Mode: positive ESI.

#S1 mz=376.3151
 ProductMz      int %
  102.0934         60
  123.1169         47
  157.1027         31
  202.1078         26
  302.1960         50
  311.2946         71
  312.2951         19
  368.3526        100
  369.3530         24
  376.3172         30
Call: Low-mass fragments fit 157.1027 C12H13+, 123.1169 C9H15+. Observed at 415 s.

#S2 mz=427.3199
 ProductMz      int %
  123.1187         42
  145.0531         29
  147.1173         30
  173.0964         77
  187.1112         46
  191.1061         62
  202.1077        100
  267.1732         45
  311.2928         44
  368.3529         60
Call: Ion C28H43O3+, likely [M+H]+ of C28H42O3; structure open. Observed at 415 s.

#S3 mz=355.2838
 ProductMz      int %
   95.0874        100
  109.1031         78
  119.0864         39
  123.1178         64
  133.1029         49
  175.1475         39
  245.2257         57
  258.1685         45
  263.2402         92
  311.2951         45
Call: Composition C21H39O4+; not identified further. Much of the strong signal is not assigned to this ion. Observed at 416 s.

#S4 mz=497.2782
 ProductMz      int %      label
  102.0952          2
  140.0658          2
  309.1147          3
  312.2804          2
  385.1520          4
  441.2158         35 C20H33N4O5S+
  442.2196         14
  459.2369          2
  495.2838          2
  497.2783        100 precursor
Call: [M+H]+ of C24H40N4O5S; best candidate, uncertain: Cc1c(C)c(S(=O)(=O)NC(N)=NCCCC(N)C(=O)OC(C)(C)C)c(C)c2c1OC(C)(C)CC2. This scan alone may not settle the call. Confidence 0.54. Observed at 421 s.
Possible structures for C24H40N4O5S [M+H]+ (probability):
  Cc1c(C)c(S(=O)(=O)NC(N)=NCCCC(N)C(=O)OC(C)(C)C)c(C)c2c1OC(C)(C)CC2: 0.54
  something else: 0.46

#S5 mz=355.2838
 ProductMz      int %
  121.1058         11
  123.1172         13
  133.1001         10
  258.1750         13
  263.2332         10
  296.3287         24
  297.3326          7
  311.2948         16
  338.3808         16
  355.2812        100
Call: Neutral losses: CO2 to 311.2948. Low-mass fragments fit 123.1172 C9H15+. Observed at 422 s.

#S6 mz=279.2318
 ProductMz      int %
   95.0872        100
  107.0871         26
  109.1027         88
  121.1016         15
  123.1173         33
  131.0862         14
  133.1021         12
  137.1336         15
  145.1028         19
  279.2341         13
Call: Composition C18H31O2+; not identified further. This scan alone may not settle the call. Observed at 423 s.

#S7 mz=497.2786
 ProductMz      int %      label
  235.0503          2
  309.1194          3 C13H17N4O5+
  385.1585          3
  441.2166         39 C20H33N4O5S+
  442.2202          8
  443.2211          1
  459.2285          1
  463.2831          1
  497.2777        100 precursor
Call: [M+H]+ of C24H40N4O5S; best candidate, uncertain: Cc1c(C)c(S(=O)(=O)NC(N)=NCCCC(N)C(=O)OC(C)(C)C)c(C)c2c1OC(C)(C)CC2. This scan alone may not settle the call. Confidence 0.54. Observed at 423 s.
Possible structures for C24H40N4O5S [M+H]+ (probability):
  Cc1c(C)c(S(=O)(=O)NC(N)=NCCCC(N)C(=O)OC(C)(C)C)c(C)c2c1OC(C)(C)CC2: 0.54
  something else: 0.46

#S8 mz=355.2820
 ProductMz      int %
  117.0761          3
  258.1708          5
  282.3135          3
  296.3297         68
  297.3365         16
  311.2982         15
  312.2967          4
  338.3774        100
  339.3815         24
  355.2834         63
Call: Composition C21H39O4+; not identified further. This scan alone may not settle the call. Much of the strong signal is not assigned to this ion. Observed at 424 s.

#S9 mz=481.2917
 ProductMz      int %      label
  187.0407          5 C11H7O3+
  253.0492          5
  355.2251        100 C21H32NaO3+
  356.2297         26
  357.2325          4
  371.2190         10 C21H32NaO4+
  373.2396          4 C23H33O4+
  463.2867          3
  479.2804         14
  481.2922         95 precursor
Call: Ion C28H42NaO5+, likely [M+Na]+ of C28H42O5; structure open. Confidence 0.72. Observed at 425 s.
Possible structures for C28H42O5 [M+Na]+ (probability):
  Chaxine B, CC(C)C(C)C=CC(C)C1CCC2C(=CC(=O)OC3(C)CCC(O)CC3=O)C(=O)CCC21C: 0.30
  CC(C)C(C)C=CC(C)C1CCC2C(=CC(=O)OC3CCC(C)(O)C(=O)C3)C(=O)CCC21C: 0.03
  something else: 0.67

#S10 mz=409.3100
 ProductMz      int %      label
  145.1014         31  C11H13+
  147.1181         13  C11H15+
  157.1009         14  C12H13+
  173.0981         33
  227.1437         12 C16H19O+
  267.1735         21 C19H23O+
  349.2506         14
  363.2681        100 C26H35O+
  364.2713         25
  391.3004         27 C28H39O+
Call: Best ion formula, uncertain: C28H41O2+. This scan alone may not settle the call. Confidence 0.88. Observed at 426 s.

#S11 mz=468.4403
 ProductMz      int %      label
  102.0927         12 C5H12NO+
  123.1180          4
  311.2941         71 C20H39O2+
  312.2979         15
  328.3216         16 C20H42NO2+
  329.3242          3
  368.3521        100 C23H46NO2+
  369.3557         24
  370.3575          3
  468.4403         38 precursor
Call: [M+H]+ of C29H57NO3; a weak lead is CCCCCCCCCCCCCCCCCC(=O)OCCN1C(C)(C)CC(O)CC1(C)C or something close to it. Class: Fatty Acyls. Confidence 0.63. Observed at 435 s.
Possible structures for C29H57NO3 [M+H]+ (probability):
  CCCCCCCCCCCCCCCCCC(=O)OCCN1C(C)(C)CC(O)CC1(C)C: 0.63
  something else: 0.37

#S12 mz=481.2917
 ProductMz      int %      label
  355.2234         56 C21H32NaO3+
  356.2265         13
  357.2323          2
  373.2358          2
  481.2913        100 precursor
Call: Ion C28H42NaO5+, likely [M+Na]+ of C28H42O5; structure open. Confidence 0.79. Observed at 437 s.
Possible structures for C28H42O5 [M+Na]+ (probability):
  Chaxine B, CC(C)C(C)C=CC(C)C1CCC2C(=CC(=O)OC3(C)CCC(O)CC3=O)C(=O)CCC21C: 0.30
  CC(C)C(C)C=CC(C)C1CCC2C(=CC(=O)OC3CCC(C)(O)C(=O)C3)C(=O)CCC21C: 0.03
  something else: 0.67

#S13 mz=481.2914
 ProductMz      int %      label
  355.2233         58 C21H32NaO3+
  356.2261         13
  357.2305          1
  373.2334          2
  481.2916        100 precursor
Call: Ion C28H42NaO5+, likely [M+Na]+ of C28H42O5; structure open. Class: Prenol lipids. This scan alone may not settle the call. Confidence 0.78. Observed at 438 s.
Possible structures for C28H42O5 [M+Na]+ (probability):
  Chaxine B, CC(C)C(C)C=CC(C)C1CCC2C(=CC(=O)OC3(C)CCC(O)CC3=O)C(=O)CCC21C: 0.29
  CC(C)C(C)C=CC(C)C1CCC2C(=CC(=O)OC3CCC(C)(O)C(=O)C3)C(=O)CCC21C: 0.04
  something else: 0.67

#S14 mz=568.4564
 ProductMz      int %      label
  102.0934          7
  123.1185         11
  311.2936         31 C20H39O2+
  312.2970          7
  328.3203          3
  368.3515        100 C23H46NO2+
  369.3551         25
  370.3578          2
  394.3682          5 C25H48NO2+
  568.4549         15 precursor
Call: Ion C33H62NO6+, likely [M+H]+ of C33H61NO6; structure open. Confidence 0.85. Observed at 440 s.
Possible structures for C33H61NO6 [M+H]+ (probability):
  CCCCCCCCCCCCCCCCCC(=O)OCCN1C(C)(C)CC(OC(=O)CCC(=O)O)CC1(C)C (in silico): 0.21
  something else: 0.79

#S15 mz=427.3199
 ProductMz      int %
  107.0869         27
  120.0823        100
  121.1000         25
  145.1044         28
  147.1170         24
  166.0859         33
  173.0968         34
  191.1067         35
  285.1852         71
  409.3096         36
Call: Neutral losses: H2O to 409.3096. Low-mass fragments fit 147.1170 C11H15+, 107.0869 C8H11+. Observed at 442 s.

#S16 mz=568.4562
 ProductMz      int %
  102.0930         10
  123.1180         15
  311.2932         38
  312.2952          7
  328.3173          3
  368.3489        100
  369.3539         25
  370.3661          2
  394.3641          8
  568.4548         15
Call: Best ion formula, uncertain: C33H62NO6+. This scan alone may not settle the call. Observed at 442 s.

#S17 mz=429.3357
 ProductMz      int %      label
  133.1007         22  C10H13+
  145.1005         23  C11H13+
  147.1169         41  C11H15+
  173.0963         55 C12H13O+
  189.0914         33 C12H13O2+
  191.1066        100 C12H15O2+
  227.1442         21 C16H19O+
  239.1808         23  C18H23+
  241.1935         30
  393.3192         21
Call: Ion C28H45O3+, likely [M+H]+ of C28H44O3; structure open. Confidence 0.87. Observed at 447 s.

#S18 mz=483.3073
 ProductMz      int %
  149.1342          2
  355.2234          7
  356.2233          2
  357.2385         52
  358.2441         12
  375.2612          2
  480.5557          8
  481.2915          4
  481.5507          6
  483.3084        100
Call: Best ion formula, uncertain: C28H44NaO5+. This scan alone may not settle the call. Observed at 449 s.

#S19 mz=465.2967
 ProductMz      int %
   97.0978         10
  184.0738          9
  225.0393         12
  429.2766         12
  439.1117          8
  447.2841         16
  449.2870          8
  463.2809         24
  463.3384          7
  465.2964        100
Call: Formula candidates: C25H41N2O6+, score 0.26. Neutral losses: 2 H2O to 429.2766. Observed at 462 s.

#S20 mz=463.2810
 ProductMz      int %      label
  355.2234         45 C21H32NaO3+
  356.2271          9
  373.2304          2
  463.2805        100 precursor
Call: Ion C28H40NaO4+, likely [M+Na]+ of C28H40O4; structure open. Confidence 0.76. Observed at 464 s.
Possible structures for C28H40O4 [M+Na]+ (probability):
  Jiangxienone, CC(C)C(C)C=CC(C)C1CCC2C(=CC(=O)OC3(C)CCC=CC3=O)C(=O)CCC21C: 0.48
  something else: 0.52

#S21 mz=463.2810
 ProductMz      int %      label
  131.0480          2
  355.2239         51 C21H32NaO3+
  356.2271         12
  373.2318          3
  447.2850          2
  463.2812        100 precursor
Call: [M+Na]+ of C28H40O4; best candidate, uncertain: Jiangxienone, CC(C)C(C)C=CC(C)C1CCC2C(=CC(=O)OC3(C)CCC=CC3=O)C(=O)CCC21C. This scan alone may not settle the call. Confidence 0.56. Observed at 466 s.
Possible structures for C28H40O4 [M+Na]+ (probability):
  Jiangxienone, CC(C)C(C)C=CC(C)C1CCC2C(=CC(=O)OC3(C)CCC=CC3=O)C(=O)CCC21C: 0.56
  something else: 0.44

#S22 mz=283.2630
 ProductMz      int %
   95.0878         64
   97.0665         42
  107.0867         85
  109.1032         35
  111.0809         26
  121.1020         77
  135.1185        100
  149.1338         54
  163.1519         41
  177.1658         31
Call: Composition C18H35O2+; not identified further. Much of the strong signal is not assigned to this ion. Observed at 467 s.

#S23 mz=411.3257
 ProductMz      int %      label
  171.1175         22  C13H15+
  173.0970        100 C12H13O+
  175.1105         18
  183.1181         38  C14H15+
  191.1079         76 C12H15O2+
  225.1652         19  C17H21+
  267.1734         26 C19H23O+
  369.2403         84
  370.2422         27
  387.2485         31
Call: Ion C28H43O2+, likely [M+H]+ of C28H42O2; structure open. Class: Steroids and steroid derivatives. This scan alone may not settle the call. Confidence 0.76. Observed at 467 s.
Possible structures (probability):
  CC(C)C(C)C=CC(C)C1CCC2C3=C(CCC21C)C1(C)CCC(O)CC1=CC3=O as [M+H]+: 0.15
  cyathisterone, CC(C)C(C)C=CC(C)C1CCC2C3=CC(=O)C4CC(=O)CCC4(C)C3CCC21C as [M+H]+: 0.09
  Ergosterol peroxide, CC(C)C(C)C=CC(C)C1CCC2C1(C)CCC1C23C=CC2(CC(O)CCC12C)OO3 as [M+H-H2O]+: 0.07
  CC(C)C(C)C=CC(C)C1CCC2C3=CC(=O)C4(O)CC=CCC4(C)C3CCC21C as [M+H]+: 0.05
  something else: 0.64

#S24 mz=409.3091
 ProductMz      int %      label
  155.0874         18
  171.1183         23  C13H15+
  173.0973         29 C12H13O+
  183.1191         17
  187.1122         19 C13H15O+
  191.1078         24 C12H15O2+
  215.1457         24
  217.1219         18 C14H17O2+
  265.1593         19 C19H21O+
  409.3103        100 precursor
Call: Best ion formula, uncertain: C28H41O2+. Class: Steroids and steroid derivatives. Confidence 0.61. Observed at 470 s.
Possible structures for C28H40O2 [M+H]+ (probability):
  Ganodermaside B, CC(C)C(C)C=CC(C)C1CC(O)C2=C3C=CC4=CC(=O)CCC4(C)C3CCC21C: 0.15
  25-hydroxyergosta-4,6,8(14),22-tetraen-3-one, CC(C=CC(C)C(C)(C)O)C1CCC2=C3C=CC4=CC(=O)CCC4(C)C3CCC21C: 0.05
  something else: 0.80

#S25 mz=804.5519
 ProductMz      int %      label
  146.9825        100 C2H5NaO4P+
  465.2392          8
  599.5029         27
  600.5045         11
  621.4847         71
  622.4876         34
  623.4939          8
  745.4789         41 C41H71NaO8P+
  746.4807         21
  804.5532         42 precursor
Call: Tentatively the lipid PC 36:4 (C44H80NO8P, [M+Na]+). Confidence 0.59. Observed at 474 s.

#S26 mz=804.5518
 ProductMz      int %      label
  146.9828        100 C2H5NaO4P+
  465.2382          7
  599.5020         30
  600.5057         14
  621.4850         79
  622.4888         35
  623.4929          7
  745.4767         40 C41H71NaO8P+
  746.4791         19
  804.5516         41 precursor
Call: Tentatively the lipid PC 36:4 (C44H80NO8P, [M+Na]+). Confidence 0.59. Observed at 476 s.

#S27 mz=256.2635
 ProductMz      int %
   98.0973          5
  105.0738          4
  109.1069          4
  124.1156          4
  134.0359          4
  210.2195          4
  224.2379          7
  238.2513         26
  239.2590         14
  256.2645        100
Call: Best ion formula, uncertain: C16H34NO+. This scan alone may not settle the call. Observed at 479 s.

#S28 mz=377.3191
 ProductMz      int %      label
   95.0860         12   C7H11+
  149.1344         21
  157.1015        100  C12H13+
  159.1168         37  C12H15+
  171.1178         13  C13H15+
  183.1214         13
  209.1310         18
  211.1487         19  C16H19+
  249.1637         19  C19H21+
  375.2997         20
Call: Best ion formula, uncertain: C28H41+. This scan alone may not settle the call. Confidence 0.80. Observed at 485 s.

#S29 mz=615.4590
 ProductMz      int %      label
  317.2087         12 C18H30NaO3+
  318.2102          4
  319.2268          5
  321.2422          4
  335.2185         80 C18H32NaO4+
  336.2219         19
  337.2383          4 C20H33O4+
  599.4654         11
  613.4440         21
  615.4568        100 precursor
Call: Best ion formula, uncertain: C36H64NaO6+. Confidence 0.56. Observed at 486 s.

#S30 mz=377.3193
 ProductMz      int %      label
  107.0858          6   C8H11+
  142.0791          8
  149.1329         10  C11H17+
  157.1019        100  C12H13+
  158.1057         12
  159.1179         57  C12H15+
  160.1216          7
  171.1166         11  C13H15+
  197.1323          8  C15H17+
  377.3191         63 precursor
Call: Best ion formula, uncertain: C28H41+. Confidence 0.75. Observed at 487 s.

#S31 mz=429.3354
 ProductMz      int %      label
  107.0875         96
  121.1027         65
  145.1022         52  C11H13+
  147.1174         55  C11H15+
  149.1325         53  C11H17+
  173.0972        100 C12H13O+
  175.1114         93 C12H15O+
  191.1080         68 C12H15O2+
  393.3163         69 C28H41O+
  411.3258         69 C28H43O2+
Call: Ion C28H45O3+, likely [M+H]+ of C28H44O3; structure open. Class: Steroids and steroid derivatives. Confidence 0.76. Observed at 488 s.
Possible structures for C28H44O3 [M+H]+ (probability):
  Ergosterol peroxide, CC(C)C(C)C=CC(C)C1CCC2C1(C)CCC1C23C=CC2(CC(O)CCC12C)OO3: 0.30
  CC(C)CC=CC(C)C1CCC2C1(C)CCC1C23C=CC2(CC(C)(O)CCC12C)OO3: 0.09
  CC(C)C(C)C=CC(C)C1CCC2(C)C1CCC1C3(C)CCC(O)CC34C=CC12OO4: 0.04
  something else: 0.57

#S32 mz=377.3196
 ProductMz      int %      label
  142.0775         10 C11H10+•
  149.1326          8  C11H17+
  157.1007        100  C12H13+
  158.1091         11 C12H14+•
  159.1169         50  C12H15+
  160.1203          8
  171.1199          8
  197.1369          7
  253.1919          8
  377.3199         46 precursor
Call: Best ion formula, uncertain: C28H41+. Confidence 0.75. Observed at 489 s.

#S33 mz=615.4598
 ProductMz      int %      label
  317.2098         19
  319.2227         11
  321.2377          6
  335.2182        100 C18H32NaO4+
  336.2238         23
  337.2332         21
  595.4432          7
  599.4634          8
  613.4442         29
  615.4609         79 precursor
Call: Best ion formula, uncertain: C36H64NaO6+. Confidence 0.56. Observed at 489 s.

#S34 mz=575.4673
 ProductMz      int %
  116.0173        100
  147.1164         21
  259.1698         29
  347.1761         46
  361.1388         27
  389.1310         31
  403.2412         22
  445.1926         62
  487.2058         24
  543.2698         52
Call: Best ion formula, uncertain: C36H63O5+. This scan alone may not settle the call. Much of the strong signal is not assigned to this ion. Observed at 492 s.

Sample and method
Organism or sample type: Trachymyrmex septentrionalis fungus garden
Instrument: maXis
Method: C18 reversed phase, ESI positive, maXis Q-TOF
Material: ant trash material
Extract: dichloromethane:methanol 2:1
Dataset: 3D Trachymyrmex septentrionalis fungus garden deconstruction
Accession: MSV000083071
